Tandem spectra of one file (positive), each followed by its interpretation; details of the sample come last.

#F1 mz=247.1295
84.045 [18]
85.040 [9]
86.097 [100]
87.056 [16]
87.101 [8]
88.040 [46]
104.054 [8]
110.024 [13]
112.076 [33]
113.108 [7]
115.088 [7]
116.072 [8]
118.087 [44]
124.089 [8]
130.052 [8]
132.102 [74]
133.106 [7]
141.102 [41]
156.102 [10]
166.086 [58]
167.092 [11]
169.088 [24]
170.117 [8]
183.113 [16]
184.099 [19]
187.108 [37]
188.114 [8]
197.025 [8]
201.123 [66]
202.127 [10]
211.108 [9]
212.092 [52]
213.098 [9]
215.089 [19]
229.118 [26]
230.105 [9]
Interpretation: Likely formula C10H18N2O5 ([M+H]+, ion C10H19N2O5+). Class: Carboxylic acids and derivatives. RT 0.6 min.
Peak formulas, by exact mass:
229.118 = C10H17N2O4+
212.092 = C10H14NO4+
211.108 = C10H15N2O3+
201.123 = C9H17N2O3+
187.108 = C8H15N2O3+
183.113 = C9H15N2O2+
170.117 = C9H16NO2+
166.086 = C9H12NO2+
156.102 = C8H14NO2+
141.102 = C7H13N2O+
132.102 = C6H14NO2+
118.087 = C5H12NO2+
113.108 = C6H13N2+
112.076 = C6H10NO+
110.024 = C5H4NO2+
88.040 = C3H6NO2+
87.056 = C3H7N2O+
86.097 = C5H12N+
85.040 = C3H5N2O+
84.045 = C4H6NO+
Ranked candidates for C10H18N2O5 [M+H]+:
aspartylleucine, CC(C)CC(NC(=O)C(N)CC(=O)O)C(=O)O: 0.30
Asp-Ile, CCC(C)C(NC(=O)C(N)CC(=O)O)C(=O)O: 0.23
none of these: 0.47

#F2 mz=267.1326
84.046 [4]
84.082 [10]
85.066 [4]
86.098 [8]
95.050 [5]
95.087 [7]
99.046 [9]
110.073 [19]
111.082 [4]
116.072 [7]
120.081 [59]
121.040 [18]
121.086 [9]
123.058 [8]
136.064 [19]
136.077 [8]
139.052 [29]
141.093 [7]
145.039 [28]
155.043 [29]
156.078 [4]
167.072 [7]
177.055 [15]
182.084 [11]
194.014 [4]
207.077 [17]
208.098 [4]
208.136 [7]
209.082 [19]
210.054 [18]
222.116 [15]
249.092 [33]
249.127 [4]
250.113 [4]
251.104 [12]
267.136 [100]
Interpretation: Small ions: 120.081 C8H10N+, 95.050 C6H7O+. Possible markers: 120.081 (phenylalanine immonium). RT 0.6 min.

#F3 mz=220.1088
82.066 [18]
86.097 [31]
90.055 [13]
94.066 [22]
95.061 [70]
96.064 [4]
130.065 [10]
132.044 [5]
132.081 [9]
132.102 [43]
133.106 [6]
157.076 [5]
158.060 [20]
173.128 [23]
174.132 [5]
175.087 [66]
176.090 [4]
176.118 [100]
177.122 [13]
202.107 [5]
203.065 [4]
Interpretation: Likely formula C11H13N3O2 ([M+H]+, ion C11H14N3O2+). RT 0.6 min.
Peak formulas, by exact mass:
176.118 = C10H14N3+
175.087 = C10H11N2O+
158.060 = C10H8NO+
157.076 = C10H9N2+
132.081 = C9H10N+
132.044 = C8H6NO+
130.065 = C9H8N+
95.061 = C5H7N2+
94.066 = C6H8N+
90.055 = C3H8NO2+
82.066 = C5H8N+

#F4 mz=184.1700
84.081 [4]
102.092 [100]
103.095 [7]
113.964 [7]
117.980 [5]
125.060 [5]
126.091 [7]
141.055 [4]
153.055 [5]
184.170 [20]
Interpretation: Likely formula C11H21NO ([M+H]+, ion C11H22NO+). RT 0.6 min.
Peak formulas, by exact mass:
184.170 = C11H22NO+ precursor
126.091 = C7H12NO+
102.092 = C5H12NO+
84.081 = C5H10N+

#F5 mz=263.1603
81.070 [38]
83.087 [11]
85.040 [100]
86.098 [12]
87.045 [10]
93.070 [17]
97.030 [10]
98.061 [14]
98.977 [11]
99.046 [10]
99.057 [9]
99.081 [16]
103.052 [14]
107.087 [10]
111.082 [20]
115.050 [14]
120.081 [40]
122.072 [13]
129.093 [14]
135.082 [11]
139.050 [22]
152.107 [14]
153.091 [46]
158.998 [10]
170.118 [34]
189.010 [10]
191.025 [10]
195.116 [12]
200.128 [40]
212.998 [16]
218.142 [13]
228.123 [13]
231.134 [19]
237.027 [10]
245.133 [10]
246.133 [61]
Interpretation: Neutral losses: CH4O to 231.134, H2O + NH3 to 228.123. Tentative formulas, best first: C11H23N2O5+, score 0.85. Assuming C11H23N2O5+: peaks explained: 246.133 C11H20NO5+, 231.134 C10H19N2O4+, 228.123 C11H18NO4+, 200.128 C10H18NO3+, 170.118 C9H16NO2+, 153.091 C9H13O2+, 152.107 C9H14NO+, 139.050 C6H7N2O2+, 120.081 C8H10N+, 115.050 C4H7N2O2+, 99.081 C6H11O+, 98.061 C5H8NO+, 93.070 C7H9+, 85.040 C3H5N2O+, 81.070 C6H9+. RT 0.6 min.

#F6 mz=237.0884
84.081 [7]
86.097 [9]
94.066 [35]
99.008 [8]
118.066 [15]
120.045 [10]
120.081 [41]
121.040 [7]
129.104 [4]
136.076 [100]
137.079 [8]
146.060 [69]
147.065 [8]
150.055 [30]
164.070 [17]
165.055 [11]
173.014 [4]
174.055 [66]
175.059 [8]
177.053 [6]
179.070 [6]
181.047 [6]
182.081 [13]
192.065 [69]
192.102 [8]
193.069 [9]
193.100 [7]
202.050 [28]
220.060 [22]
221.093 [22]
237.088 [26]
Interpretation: Likely calcium adduct ion: CaC7H19NO5+. RT 0.6 min.

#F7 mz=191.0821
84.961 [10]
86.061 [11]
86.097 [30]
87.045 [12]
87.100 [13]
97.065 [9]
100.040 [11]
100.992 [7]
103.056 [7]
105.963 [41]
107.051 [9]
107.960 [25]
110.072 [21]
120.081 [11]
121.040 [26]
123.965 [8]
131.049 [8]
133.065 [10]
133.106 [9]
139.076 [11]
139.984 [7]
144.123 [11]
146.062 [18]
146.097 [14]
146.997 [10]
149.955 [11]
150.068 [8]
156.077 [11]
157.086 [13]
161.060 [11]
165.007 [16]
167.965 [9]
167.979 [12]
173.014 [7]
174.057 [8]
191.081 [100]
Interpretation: Neutral losses: CH3NO to 146.062. Small ions: 120.081 C8H10N+, 97.065 C6H9O+, 87.045 C4H7O2+. Possible markers: 120.081 (phenylalanine immonium). RT 0.6 min.

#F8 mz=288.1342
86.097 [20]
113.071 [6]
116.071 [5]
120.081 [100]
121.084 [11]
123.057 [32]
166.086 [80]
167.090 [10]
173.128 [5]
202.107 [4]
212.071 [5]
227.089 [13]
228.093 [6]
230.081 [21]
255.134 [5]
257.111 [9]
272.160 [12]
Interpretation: Ion formula probably C15H18N3O3+. The call may need more than this one scan. RT 0.6 min.
Peak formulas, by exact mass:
230.081 = C13H12NO3+
212.071 = C13H10NO2+
166.086 = C9H12NO2+
120.081 = C8H10N+
116.071 = C5H10NO2+
113.071 = C5H9N2O+
86.097 = C5H12N+

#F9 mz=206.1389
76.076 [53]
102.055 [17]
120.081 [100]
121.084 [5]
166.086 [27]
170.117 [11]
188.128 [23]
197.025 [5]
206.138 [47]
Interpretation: Likely Dexpanthenol, CC(C)(CO)C(O)C(=O)NCCCO (C9H19NO4, [M+H]+). RT 0.6 min.
Peak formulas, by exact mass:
206.138 = C9H20NO4+ precursor
188.128 = C9H18NO3+
170.117 = C9H16NO2+
120.081 = C8H10N+
102.055 = C4H8NO2+
76.076 = C3H10NO+
Ranked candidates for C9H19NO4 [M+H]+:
Dexpanthenol, CC(C)(CO)C(O)C(=O)NCCCO: 0.74
none of these: 0.26

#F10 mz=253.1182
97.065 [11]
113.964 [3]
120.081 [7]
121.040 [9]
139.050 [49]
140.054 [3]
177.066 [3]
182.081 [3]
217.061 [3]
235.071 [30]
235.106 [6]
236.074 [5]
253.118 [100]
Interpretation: Likely formula C12H16N2O4 ([M+H]+, ion C12H17N2O4+). This scan alone may not settle the call. RT 0.6 min.
Peak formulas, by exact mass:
253.118 = C12H17N2O4+ precursor
182.081 = C9H12NO3+
177.066 = C9H9N2O2+
139.050 = C6H7N2O2+
121.040 = C6H5N2O+
120.081 = C8H10N+
97.065 = C6H9O+

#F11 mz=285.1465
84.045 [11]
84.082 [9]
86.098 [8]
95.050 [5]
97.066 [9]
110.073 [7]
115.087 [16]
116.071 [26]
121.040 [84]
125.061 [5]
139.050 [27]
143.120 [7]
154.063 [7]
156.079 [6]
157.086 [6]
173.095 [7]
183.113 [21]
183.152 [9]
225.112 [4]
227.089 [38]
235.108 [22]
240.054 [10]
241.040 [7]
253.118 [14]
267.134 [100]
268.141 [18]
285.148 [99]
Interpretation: Small ions: 157.086 C8H13O3+, 139.050 C6H7N2O2+, 116.071 C5H10NO2+, 115.087 C5H11N2O+, 84.045 C4H6NO+. RT 0.6 min.

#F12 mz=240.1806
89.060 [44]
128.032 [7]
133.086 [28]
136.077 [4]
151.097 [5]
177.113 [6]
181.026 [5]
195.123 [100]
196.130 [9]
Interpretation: Likely formula C10H22O5 ([M+NH4]+, ion C10H26NO5+). This scan alone may not settle the call. RT 0.6 min.
Peak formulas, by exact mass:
195.123 = C8H19O5+
177.113 = C8H17O4+
151.097 = C6H15O4+
89.060 = C4H9O2+
Ranked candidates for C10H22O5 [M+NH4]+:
3,6,9,12-Tetraoxatetradecan-1-ol, CCOCCOCCOCCOCCO: 0.27
none of these: 0.73

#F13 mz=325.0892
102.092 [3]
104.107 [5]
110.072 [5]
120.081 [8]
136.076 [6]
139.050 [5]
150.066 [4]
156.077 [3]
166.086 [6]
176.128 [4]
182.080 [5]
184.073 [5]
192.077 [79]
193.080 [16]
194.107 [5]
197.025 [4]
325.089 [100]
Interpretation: Ion formula probably C13H18NaO8+. This scan alone may not settle the call. RT 0.6 min.

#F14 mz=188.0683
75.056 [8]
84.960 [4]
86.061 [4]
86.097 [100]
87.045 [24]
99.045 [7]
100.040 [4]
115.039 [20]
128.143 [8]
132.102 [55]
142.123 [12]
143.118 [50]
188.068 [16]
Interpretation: Composition C9H11NNaO2+; not identified further. Another ion of the same compound would help confirm this. Much of the strong signal is not assigned to this ion. RT 0.6 min.

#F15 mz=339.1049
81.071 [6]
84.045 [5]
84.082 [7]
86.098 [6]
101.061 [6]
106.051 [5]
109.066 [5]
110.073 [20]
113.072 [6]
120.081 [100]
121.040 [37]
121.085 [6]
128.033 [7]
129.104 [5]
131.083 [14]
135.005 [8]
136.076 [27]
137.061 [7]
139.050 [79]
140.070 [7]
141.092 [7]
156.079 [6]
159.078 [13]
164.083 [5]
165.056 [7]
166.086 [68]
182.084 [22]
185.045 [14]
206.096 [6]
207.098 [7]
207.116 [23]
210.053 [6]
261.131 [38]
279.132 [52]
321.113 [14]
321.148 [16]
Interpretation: Small ions: 139.050 C6H7N2O2+, 136.076 C8H10NO+, 120.081 C8H10N+, 113.072 C5H9N2O+. Possible markers: 136.076 (tyrosine immonium), 120.081 (phenylalanine immonium). RT 0.6 min.

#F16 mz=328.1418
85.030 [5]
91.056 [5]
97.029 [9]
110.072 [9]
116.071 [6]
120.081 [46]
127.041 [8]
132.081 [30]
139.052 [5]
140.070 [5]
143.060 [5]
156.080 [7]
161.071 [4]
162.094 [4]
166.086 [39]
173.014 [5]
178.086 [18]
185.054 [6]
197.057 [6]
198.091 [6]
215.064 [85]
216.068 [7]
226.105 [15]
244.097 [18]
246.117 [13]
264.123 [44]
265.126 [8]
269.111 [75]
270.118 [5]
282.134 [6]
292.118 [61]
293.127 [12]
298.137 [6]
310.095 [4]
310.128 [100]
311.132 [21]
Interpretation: Small ions: 132.081 C9H10N+, 120.081 C8H10N+, 116.071 C5H10NO2+, 97.029 C5H5O2+. Possible markers: 120.081 (phenylalanine immonium). RT 0.6 min.

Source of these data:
Source: Homo sapiens
MS platform: Q Exactive
Preparation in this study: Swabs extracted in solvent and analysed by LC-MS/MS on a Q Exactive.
Material: skin swab
Title: MS Group 3 through 3
